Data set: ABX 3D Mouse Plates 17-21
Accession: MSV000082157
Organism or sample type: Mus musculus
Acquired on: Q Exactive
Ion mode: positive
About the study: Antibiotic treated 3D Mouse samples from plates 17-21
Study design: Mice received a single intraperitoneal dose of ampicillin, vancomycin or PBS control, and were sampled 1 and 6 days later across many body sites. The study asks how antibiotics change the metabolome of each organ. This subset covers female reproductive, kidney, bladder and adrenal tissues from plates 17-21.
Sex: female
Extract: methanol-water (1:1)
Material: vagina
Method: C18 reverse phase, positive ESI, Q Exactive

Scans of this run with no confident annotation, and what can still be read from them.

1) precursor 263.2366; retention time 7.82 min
67.0546:28[C5H7+] 81.0701:44[C6H9+] 93.0698:27[C7H9+] 95.0857:71[C7H11+] 107.0853:12[C8H11+] 109.1010:47[C8H13+] 123.1166:15[C9H15+] 133.1015:25[C10H13+] 245.2256:35[C18H29+ (loss of H2O)] 263.2363:100[C18H31O+ precursor]
Result: Composition C18H31O+; not identified further. Class: Fatty Acyls.

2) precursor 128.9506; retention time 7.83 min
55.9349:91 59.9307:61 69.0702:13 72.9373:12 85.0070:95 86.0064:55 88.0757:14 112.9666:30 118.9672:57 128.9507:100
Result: Likely inorganic or metal-containing ion.

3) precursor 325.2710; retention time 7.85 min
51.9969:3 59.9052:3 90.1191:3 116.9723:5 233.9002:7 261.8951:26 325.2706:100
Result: Composition C18H38NaO3+; not identified further. Another ion of the same compound would help confirm this.

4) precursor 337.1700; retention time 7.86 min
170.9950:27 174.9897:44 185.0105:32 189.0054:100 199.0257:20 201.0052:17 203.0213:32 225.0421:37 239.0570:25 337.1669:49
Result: Probably not a sample metabolite as such: nickel adduct ion, NiC15H35O2S+.

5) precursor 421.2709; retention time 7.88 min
71.0857:8[C5H11+] 77.8869:5 98.9841:33[H4O4P+] 155.0102:89[C3H8O5P+] 183.0413:100[C5H12O5P+] 184.0739:9
Result: Best ion formula, uncertain: C21H42O6P+.

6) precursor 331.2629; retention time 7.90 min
67.0546:20[C5H7+] 81.0699:28[C6H9+] 95.0853:35[C7H11+] 107.0850:18[C8H11+] 121.1012:27[C9H13+] 133.1011:28[C10H13+] 135.1171:24[C10H15+] 147.1166:22[C11H15+] 175.1483:21[C13H19+] 331.2624:100[C22H35O2+ precursor]
Result: A weak lead: FA 22:4;O, C22H36O3, [M+H-H2O]+.

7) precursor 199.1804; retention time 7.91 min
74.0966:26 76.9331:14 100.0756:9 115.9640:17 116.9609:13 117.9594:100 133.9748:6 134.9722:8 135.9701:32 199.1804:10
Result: Ion C11H23N2O+, likely [M+H]+ of C11H22N2O; structure open. Much of the strong signal is not assigned to this ion.

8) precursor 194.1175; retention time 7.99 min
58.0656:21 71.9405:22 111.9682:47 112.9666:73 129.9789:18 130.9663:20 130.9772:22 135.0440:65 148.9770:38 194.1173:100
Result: Composition C11H16NO2+; not identified further. Much of the strong signal is not assigned to this ion.

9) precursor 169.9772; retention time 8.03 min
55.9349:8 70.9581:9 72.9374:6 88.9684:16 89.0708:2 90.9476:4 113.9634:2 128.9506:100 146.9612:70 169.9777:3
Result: Likely inorganic or metal-containing ion.

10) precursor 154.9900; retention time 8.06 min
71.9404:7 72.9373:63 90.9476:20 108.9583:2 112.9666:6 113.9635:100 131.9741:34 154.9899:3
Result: Likely inorganic or metal-containing ion.

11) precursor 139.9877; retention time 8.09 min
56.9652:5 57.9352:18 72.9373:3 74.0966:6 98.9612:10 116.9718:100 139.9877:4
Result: Likely inorganic or metal-containing ion. This scan alone may not settle the call.

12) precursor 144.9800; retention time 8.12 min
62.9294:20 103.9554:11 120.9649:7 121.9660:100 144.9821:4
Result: Likely inorganic or metal-containing ion. This scan alone may not settle the call.

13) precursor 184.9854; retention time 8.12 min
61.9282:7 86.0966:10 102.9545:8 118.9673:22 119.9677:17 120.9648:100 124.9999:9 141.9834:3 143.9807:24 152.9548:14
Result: Likely inorganic or metal-containing ion.

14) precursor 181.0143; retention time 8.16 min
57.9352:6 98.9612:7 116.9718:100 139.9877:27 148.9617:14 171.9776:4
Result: Likely inorganic or metal-containing ion.

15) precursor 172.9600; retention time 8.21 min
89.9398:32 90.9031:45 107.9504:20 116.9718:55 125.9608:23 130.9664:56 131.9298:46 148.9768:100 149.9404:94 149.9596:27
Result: Likely inorganic or metal-containing ion.
